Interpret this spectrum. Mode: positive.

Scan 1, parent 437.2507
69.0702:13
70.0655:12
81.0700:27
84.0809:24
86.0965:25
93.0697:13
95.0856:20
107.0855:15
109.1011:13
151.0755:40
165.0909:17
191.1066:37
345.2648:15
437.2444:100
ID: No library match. Formula: undetermined. Fragments with one fitting formula: 109.1011 C8H13+, 107.0855 C8H11+, 95.0856 C7H11+, 93.0697 C7H9+, 86.0965 C5H12N+, 84.0809 C5H10N+, 81.0700 C6H9+, 70.0655 C4H8N+, 69.0702 C5H9+. Often a marker: 86.0965 (leucine or isoleucine immonium), 84.0809 (lysine or pipecolate immonium), 70.0655 (proline immonium); isomers are possible. RT = 305 s

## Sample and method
Sample origin: Homo sapiens
Instrument: Q Exactive
Study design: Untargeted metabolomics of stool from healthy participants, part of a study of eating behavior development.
Sample metadata: extract: ethanol-water (9:1); method: C18 RP-UHPLC, Q Exactive, positive mode; material: stool; clinical group: healthy
Dataset: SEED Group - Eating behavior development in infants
Keywords: Metabolomics
